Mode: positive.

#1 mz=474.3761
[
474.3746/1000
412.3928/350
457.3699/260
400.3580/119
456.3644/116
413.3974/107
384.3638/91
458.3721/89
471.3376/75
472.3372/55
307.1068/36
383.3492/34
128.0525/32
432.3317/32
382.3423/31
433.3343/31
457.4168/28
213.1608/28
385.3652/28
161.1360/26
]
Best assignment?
Neutral losses: H2O to 456.3644. Tentative formulas, best first: C30H52NOS+, score 0.52. Top candidate: [M+H]+ of C30H51NOS. Assuming C30H52NOS+: peaks explained: 456.3644 C30H50NS+, 412.3928 C29H50N+, 382.3423 C27H44N+, 128.0525 C6H10NS+. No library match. RT = 10.2 min

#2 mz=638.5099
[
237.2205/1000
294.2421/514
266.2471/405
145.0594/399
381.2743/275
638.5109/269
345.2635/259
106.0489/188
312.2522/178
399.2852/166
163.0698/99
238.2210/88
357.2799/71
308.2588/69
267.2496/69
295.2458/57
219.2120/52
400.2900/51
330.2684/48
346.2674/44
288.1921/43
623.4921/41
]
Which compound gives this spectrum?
Fragments with one fitting formula: 145.0594 C5H9N2O3+, 106.0489 C3H8NO3+. No confident formula. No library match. RT = 9.9 min

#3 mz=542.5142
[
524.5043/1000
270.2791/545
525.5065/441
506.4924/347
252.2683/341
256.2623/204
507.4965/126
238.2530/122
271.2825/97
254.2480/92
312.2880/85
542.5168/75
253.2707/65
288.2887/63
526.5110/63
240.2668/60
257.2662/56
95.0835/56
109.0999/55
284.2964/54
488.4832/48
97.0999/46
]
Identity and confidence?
Composition C33H68NO4+; not identified further. This scan alone may not settle the call. RT = 9.7 min

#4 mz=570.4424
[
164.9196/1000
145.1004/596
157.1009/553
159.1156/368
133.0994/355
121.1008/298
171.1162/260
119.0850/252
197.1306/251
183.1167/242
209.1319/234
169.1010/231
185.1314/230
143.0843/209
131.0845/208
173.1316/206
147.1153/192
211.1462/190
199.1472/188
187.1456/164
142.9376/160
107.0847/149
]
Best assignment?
Fragments with one fitting formula: 173.1316 C13H17+, 171.1162 C13H15+, 159.1156 C12H15+, 147.1153 C11H15+, 145.1004 C11H13+, 143.0843 C11H11+, 133.0994 C10H13+, 131.0845 C10H11+, 121.1008 C9H13+, 119.0850 C9H11+, 107.0847 C8H11+. No confident formula. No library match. RT = 9.4 min

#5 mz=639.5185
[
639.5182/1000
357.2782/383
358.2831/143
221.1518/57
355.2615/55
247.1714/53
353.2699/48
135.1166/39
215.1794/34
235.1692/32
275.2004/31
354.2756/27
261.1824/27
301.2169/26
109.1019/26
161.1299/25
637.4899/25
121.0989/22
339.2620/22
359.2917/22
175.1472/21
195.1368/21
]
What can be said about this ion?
Fragments with one fitting formula: 135.1166 C10H15+. No confident formula. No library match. RT = 10.3 min

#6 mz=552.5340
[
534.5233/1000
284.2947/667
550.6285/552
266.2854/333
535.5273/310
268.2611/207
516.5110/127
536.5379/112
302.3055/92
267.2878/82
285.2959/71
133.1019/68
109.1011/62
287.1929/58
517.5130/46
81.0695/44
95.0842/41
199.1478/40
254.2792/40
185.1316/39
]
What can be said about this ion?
Tentatively the lipid Cer 35:1;O2 (C35H69NO3, [M+H]+). RT = 11.0 min

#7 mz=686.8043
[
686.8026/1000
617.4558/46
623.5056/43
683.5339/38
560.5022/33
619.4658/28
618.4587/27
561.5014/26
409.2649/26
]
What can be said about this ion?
Likely inorganic or metal-containing ion. This scan alone may not settle the call. RT = 10.6 min

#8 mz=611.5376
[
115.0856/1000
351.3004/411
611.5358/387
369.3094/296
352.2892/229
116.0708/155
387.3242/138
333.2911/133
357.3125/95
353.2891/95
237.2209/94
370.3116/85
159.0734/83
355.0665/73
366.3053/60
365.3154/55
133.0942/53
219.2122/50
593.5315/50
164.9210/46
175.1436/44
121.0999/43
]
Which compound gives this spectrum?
Fragments with one fitting formula: 115.0856 C5H11N2O+. No confident formula. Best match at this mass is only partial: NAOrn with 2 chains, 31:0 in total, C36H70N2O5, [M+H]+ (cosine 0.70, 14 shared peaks). RT = 8.9 min

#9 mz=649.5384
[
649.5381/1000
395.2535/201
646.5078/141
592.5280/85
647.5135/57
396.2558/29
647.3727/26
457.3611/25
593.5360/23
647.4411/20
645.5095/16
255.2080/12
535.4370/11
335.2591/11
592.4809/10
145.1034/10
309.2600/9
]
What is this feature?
Likely inorganic or metal-containing ion. RT = 10.2 min

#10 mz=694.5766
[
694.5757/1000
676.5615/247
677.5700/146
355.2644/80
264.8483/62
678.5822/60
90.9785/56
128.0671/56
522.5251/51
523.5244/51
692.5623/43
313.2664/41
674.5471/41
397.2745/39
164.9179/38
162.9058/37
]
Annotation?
Likely inorganic or metal-containing ion. RT = 8.9 min

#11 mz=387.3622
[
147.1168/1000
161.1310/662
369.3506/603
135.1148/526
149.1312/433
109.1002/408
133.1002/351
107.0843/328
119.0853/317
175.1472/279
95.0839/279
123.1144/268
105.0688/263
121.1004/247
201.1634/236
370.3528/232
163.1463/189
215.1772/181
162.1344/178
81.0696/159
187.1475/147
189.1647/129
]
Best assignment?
Ion C27H47O+, likely [M+H]+ of C27H46O; structure open. RT = 10.2 min.
Possible structures for C27H46O [M+H]+ (probability): Cholestan-3-One, CC(C)CCCC(C)C1CCC2C3CCC4CC(=O)CCC4(C)C3CCC12C 0.29; CC(C)CCCC(C)C1CCC2C3CCC4CC(O)CCC45CC35CCC12C 0.05; none of these 0.66
Peak assignments: 369.3506: C27H45+ loss of H2O; 215.1772: C16H23+; 201.1634: C15H21+; 187.1475: C14H19+; 175.1472: C13H19+; 163.1463: C12H19+; 161.1310: C12H17+; 149.1312: C11H17+; 133.1002: C10H13+; 121.1004: C9H13+; 119.0853: C9H11+; 109.1002: C8H13+; 107.0843: C8H11+; 105.0688: C8H9+; 95.0839: C7H11+; 81.0696: C6H9+

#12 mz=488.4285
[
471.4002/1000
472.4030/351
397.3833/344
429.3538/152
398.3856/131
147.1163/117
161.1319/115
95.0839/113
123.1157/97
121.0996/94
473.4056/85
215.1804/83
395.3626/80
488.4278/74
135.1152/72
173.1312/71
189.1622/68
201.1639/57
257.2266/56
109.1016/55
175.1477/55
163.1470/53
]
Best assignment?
Neutral losses: NH3 to 471.4002, C3H9N to 429.3538. Fragments with one fitting formula: 173.1312 C13H17+, 163.1470 C12H19+, 161.1319 C12H17+, 147.1163 C11H15+, 135.1152 C10H15+, 123.1157 C9H15+, 121.0996 C9H13+. No confident formula. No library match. RT = 8.8 min

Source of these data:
Species: Homo sapiens
Acquired on: maXis
Study design: Fecal samples from people with HIV who use opioids and methamphetamine were profiled by untargeted metabolomics. Each sample was run with and without a buffer, alongside blanks and standard mixes. The design mainly compares the two preparations.
Preparation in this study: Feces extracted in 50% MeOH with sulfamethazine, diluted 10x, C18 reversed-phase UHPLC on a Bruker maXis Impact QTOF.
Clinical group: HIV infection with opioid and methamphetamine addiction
Material: feces
Treatment: no buffer
Extract: 50% methanol
Method: C18 RP-UHPLC, Bruker maXis Impact
Study: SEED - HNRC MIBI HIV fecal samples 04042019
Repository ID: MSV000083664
